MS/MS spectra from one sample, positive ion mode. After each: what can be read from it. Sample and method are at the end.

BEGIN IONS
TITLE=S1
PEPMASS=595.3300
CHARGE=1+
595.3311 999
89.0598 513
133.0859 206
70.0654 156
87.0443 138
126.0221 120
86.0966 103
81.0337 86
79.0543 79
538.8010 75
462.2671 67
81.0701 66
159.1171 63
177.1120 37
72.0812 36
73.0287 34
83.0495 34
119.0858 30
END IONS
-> By mass alone: 159.1171 C12H15+, 119.0858 C9H11+, 89.0598 C4H9O2+, 87.0443 C4H7O2+, 86.0966 C5H12N+, 83.0495 C5H7O+, 81.0701 C6H9+, 81.0337 C5H5O+, 79.0543 C6H7+, 73.0287 C3H5O2+, 72.0812 C4H10N+, 70.0654 C4H8N+. Commonly read as 89.0598 (polyethylene glycol unit), 86.0966 (leucine or isoleucine immonium), 70.0654 (proline immonium), though other structures fit. Retention 3.4 min.

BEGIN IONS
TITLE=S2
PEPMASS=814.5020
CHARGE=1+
89.0597 999 C4H9O2+
87.0440 996 C4H7O2+
133.0858 634
131.0702 273 C6H11O3+
175.0964 168 C8H15O4+
177.1120 165 C8H17O4+
81.0335 129 C5H5O+
103.0752 120 C5H11O2+
59.0496 88 C3H7O+
103.0389 85 C4H7O3+
83.0492 73 C5H7O+
79.0543 71 C6H7+
95.0491 65 C6H7O+
447.3463 59 C28H47O4+
113.0596 53 C6H9O2+
91.0541 45 C7H7+
105.0699 45 C8H9+
81.0700 43 C6H9+
END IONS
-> Ion C35H76NO19+, likely [M+NH4]+ of C35H72O19; structure open. A better scan would help confirm this. Confidence 0.81. Retention 3.4 min.
Candidates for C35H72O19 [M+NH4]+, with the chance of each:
  OCCOCCOCCOCCOCCOCCOCCOCCOCCOCCOCCOCCOCCOCCOCCOCCOCC(O)CO (in silico): 6%
  OCCOCCOCCOCCOCC(COCCOCCOCCO)(COCCOCCOCCOCCO)COCCOCCOCCOCCO: 4%
  something else: 90%

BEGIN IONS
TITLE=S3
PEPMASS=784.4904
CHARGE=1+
89.0597 999 C4H9O2+
133.0858 514
87.0441 227 C4H7O2+
177.1120 111 C8H17O4+
131.0702 58 C6H11O3+
175.0964 30
73.0650 27
117.0910 22
END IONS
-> [M+NH4]+ of C34H70O18, probably HO-PEG17-OH, OCCOCCOCCOCCOCCOCCOCCOCCOCCOCCOCCOCCOCCOCCOCCOCCOCCO. Likely class: Organooxygen compounds. Confidence 0.87. Retention 3.3 min.
Candidates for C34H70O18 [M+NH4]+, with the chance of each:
  HO-PEG17-OH, OCCOCCOCCOCCOCCOCCOCCOCCOCCOCCOCCOCCOCCOCCOCCOCCOCCO: 87%
  something else: 13%

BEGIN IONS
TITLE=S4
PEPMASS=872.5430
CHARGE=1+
89.0597 999 C4H9O2+
133.0859 529
87.0441 279 C4H7O2+
177.1121 129 C8H17O4+
131.0702 69 C6H11O3+
175.0967 34
81.0336 32
73.0650 30
103.0389 27
117.0909 26
447.3468 26
END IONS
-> [M+NH4]+ of C38H78O20, probably OCCOCCOCCOCCOCCOCCOCCOCCOCCOCCOCCOCCOCCOCCOCCOCCOCCOCCOCCO. Likely class: Organooxygen compounds. Confidence 0.73. Retention 3.4 min.
Candidates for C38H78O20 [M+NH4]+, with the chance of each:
  OCCOCCOCCOCCOCCOCCOCCOCCOCCOCCOCCOCCOCCOCCOCCOCCOCCOCCOCCO: 73%
  something else: 27%

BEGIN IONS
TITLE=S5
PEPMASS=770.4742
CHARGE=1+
89.0597 999 C4H9O2+
87.0441 975 C4H7O2+
133.0858 631
131.0702 277 C6H11O3+
175.0964 172 C8H15O4+
177.1120 156 C8H17O4+
103.0752 111 C5H11O2+
59.0495 105 C3H7O+
103.0389 71 C4H7O3+
81.0335 61 C5H5O+
447.3461 48
95.0490 41 C6H7O+
79.0544 40 C6H7+
83.0492 39
113.0595 37
90.0630 37
219.1219 34
134.0892 32
END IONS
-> Best ion formula, uncertain: C33H72NO18+. Confidence 0.62. Retention 3.3 min.

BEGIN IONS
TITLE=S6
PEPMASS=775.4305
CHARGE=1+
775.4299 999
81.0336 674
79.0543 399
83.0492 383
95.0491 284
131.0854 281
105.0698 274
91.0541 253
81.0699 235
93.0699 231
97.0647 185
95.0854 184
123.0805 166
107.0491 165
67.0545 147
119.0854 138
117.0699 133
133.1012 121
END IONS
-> By mass alone: 131.0854 C10H11+, 123.0805 C8H11O+, 119.0854 C9H11+, 117.0699 C9H9+, 107.0491 C7H7O+, 105.0698 C8H9+, 97.0647 C6H9O+, 95.0854 C7H11+, 95.0491 C6H7O+, 93.0699 C7H9+, 91.0541 C7H7+, 83.0492 C5H7O+, 81.0699 C6H9+, 81.0336 C5H5O+, 79.0543 C6H7+, 67.0545 C5H7+. Commonly read as 91.0541 (benzyl or tropylium), though other structures fit. Retention 3.3 min.

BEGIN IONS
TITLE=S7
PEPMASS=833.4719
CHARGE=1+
81.0336 999 C5H5O+
833.4713 692 C36H74NaO19+ precursor
79.0544 533 C6H7+
83.0492 455 C5H7O+
95.0491 432 C6H7O+
131.0855 420 C10H11+
105.0699 404 C8H9+
81.0700 371 C6H9+
91.0542 363 C7H7+
93.0700 324 C7H9+
119.0854 235 C9H11+
95.0854 229 C7H11+
107.0492 228 C7H7O+
117.0697 212 C9H9+
67.0546 208 C5H7+
123.0805 188 C8H11O+
97.0649 187 C6H9O+
55.0548 177 C4H7+
END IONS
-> Tentatively OCCOCCOCCOCCOCCOCCOCCOCCOCCOCCOCCOCCOCCOCCOCCOCCOCCOCCO (C36H74O19, [M+Na]+). Likely class: Organooxygen compounds. Another ion of the same compound would help confirm this. Confidence 0.64. Retention 3.4 min.

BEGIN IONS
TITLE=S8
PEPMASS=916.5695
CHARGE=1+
89.0597 999 C4H9O2+
133.0859 523
87.0441 269 C4H7O2+
177.1121 117 C8H17O4+
131.0703 58 C6H11O3+
175.0966 34
73.0650 31
117.0910 27
81.0336 26
447.3468 26
107.0703 21
END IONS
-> [M+NH4]+ of C40H82O21, probably OCCOCCOCCOCCOCCOCCOCCOCCOCCOCCOCCOCCOCCOCCOCCOCCOCCOCCOCCOCCO. Likely class: Organooxygen compounds. Confidence 0.77. Retention 3.5 min.
Candidates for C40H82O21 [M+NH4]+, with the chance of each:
  OCCOCCOCCOCCOCCOCCOCCOCCOCCOCCOCCOCCOCCOCCOCCOCCOCCOCCOCCOCCO: 77%
  something else: 23%

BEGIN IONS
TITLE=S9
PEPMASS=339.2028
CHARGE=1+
87.0441 999 C4H7O2+
89.0597 652 C4H9O2+
226.1049 510
131.0702 262 C6H11O3+
133.0858 237
201.1119 164
59.0495 142 C3H7O+
103.0753 107 C5H11O2+
86.0965 78
175.0964 72 C8H15O4+
154.0841 61
113.0209 59
70.0654 50
202.1153 44
177.1123 44 C8H17O4+
73.0286 30
120.0807 26
72.0810 26
END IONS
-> Ion C15H31O8+, likely [M+H]+ of C15H30O8; structure open. Confidence 0.89. Retention 3.3 min.
Candidates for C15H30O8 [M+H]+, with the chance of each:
  COCCOCCOCCOCCOCCOCCC(=O)OC: 32%
  something else: 68%

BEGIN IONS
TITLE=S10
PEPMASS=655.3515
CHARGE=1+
655.3510 999 C28H56NaO15+ precursor
89.0597 271 C4H9O2+
133.0859 117
81.0337 90 C5H5O+
83.0493 80 C5H7O+
79.0543 64 C6H7+
87.0441 53 C4H7O2+
131.0857 46 C10H11+
95.0492 45 C6H7O+
81.0702 42 C6H9+
109.0048 40
93.0700 35 C7H9+
135.0205 33
177.1122 32 C8H17O4+
71.0494 31 C4H7O+
55.0547 31 C4H7+
91.0544 30 C7H7+
95.0854 28 C7H11+
END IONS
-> Ion C28H56NaO15+, likely [M+Na]+ of C28H56O15; structure open. Another ion of the same compound would help confirm this. Confidence 0.79. Retention 3.4 min.

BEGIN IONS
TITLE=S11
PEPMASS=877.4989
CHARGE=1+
81.0336 999 C5H5O+
79.0544 542 C6H7+
83.0493 494 C5H7O+
877.4966 452 C40H77O20+ precursor
95.0491 428 C6H7O+
131.0855 400 C10H11+
91.0543 377 C7H7+
105.0698 348 C8H9+
81.0700 319 C6H9+
95.0854 251 C7H11+
97.0649 234 C6H9O+
107.0491 228 C7H7O+
93.0698 224 C7H9+
67.0545 207 C5H7+
55.0547 189 C4H7+
117.0699 182 C9H9+
119.0856 158 C9H11+
71.0495 155 C4H7O+
END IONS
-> Best ion formula, uncertain: C40H77O20+. Another ion of the same compound would help confirm this. Confidence 0.74. Retention 3.4 min.

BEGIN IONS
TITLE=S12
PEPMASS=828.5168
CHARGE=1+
89.0597 999 C4H9O2+
133.0859 550
87.0441 262 C4H7O2+
177.1121 117 C8H17O4+
131.0703 66 C6H11O3+
175.0965 33
103.0388 28
73.0650 27
117.0910 25
81.0336 24
END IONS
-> [M+NH4]+ of C36H74O19, probably OCCOCCOCCOCCOCCOCCOCCOCCOCCOCCOCCOCCOCCOCCOCCOCCOCCOCCO. Likely class: Organooxygen compounds. Confidence 0.70. Retention 3.4 min.
Candidates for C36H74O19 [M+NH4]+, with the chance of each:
  OCCOCCOCCOCCOCCOCCOCCOCCOCCOCCOCCOCCOCCOCCOCCOCCOCCOCCO: 70%
  something else: 30%

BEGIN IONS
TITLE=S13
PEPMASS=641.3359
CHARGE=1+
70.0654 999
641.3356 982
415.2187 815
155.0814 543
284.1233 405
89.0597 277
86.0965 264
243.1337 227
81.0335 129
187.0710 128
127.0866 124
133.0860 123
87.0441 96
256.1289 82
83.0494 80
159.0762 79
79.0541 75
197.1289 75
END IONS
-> By mass alone: 159.0762 C6H11N2O3+, 155.0814 C7H11N2O2+, 127.0866 C6H11N2O+, 89.0597 C4H9O2+, 87.0441 C4H7O2+, 86.0965 C5H12N+, 83.0494 C5H7O+, 81.0335 C5H5O+, 79.0541 C6H7+, 70.0654 C4H8N+. Commonly read as 89.0597 (polyethylene glycol unit), 86.0965 (leucine or isoleucine immonium), 70.0654 (proline immonium), though other structures fit. Retention 3.3 min.

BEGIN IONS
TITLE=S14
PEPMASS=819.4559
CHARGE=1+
81.0337 999 C5H5O+
83.0493 557 C5H7O+
79.0544 527 C6H7+
95.0492 442 C6H7O+
131.0856 397 C10H11+
91.0543 375 C7H7+
105.0699 346 C8H9+
93.0699 338 C7H9+
81.0701 325 C6H9+
95.0855 255 C7H11+
97.0648 250 C6H9O+
107.0492 244 C7H7O+
819.4572 243 C35H72NaO19+ precursor
67.0546 238 C5H7+
117.0699 203 C9H9+
123.0805 185 C8H11O+
107.0855 180 C8H11+
133.1010 173
END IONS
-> Ion C35H72NaO19+, likely [M+Na]+ of C35H72O19; structure open. Another ion of the same compound would help confirm this. Confidence 0.78. Retention 3.4 min.

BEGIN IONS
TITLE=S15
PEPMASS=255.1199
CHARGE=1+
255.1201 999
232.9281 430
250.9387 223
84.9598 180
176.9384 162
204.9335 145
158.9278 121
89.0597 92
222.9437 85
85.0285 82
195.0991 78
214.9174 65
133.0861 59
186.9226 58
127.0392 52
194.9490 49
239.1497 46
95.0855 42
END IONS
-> Likely inorganic or metal-containing ion. Confidence 0.80. Retention 3.5 min.

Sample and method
Organism: Homo sapiens
Mass spectrometer: Q Exactive
Study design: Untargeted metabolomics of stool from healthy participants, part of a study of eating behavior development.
Method: C18 RP-UHPLC, Q Exactive, positive mode
Extract: ethanol-water (9:1)
Material: stool
Clinical group: healthy
Data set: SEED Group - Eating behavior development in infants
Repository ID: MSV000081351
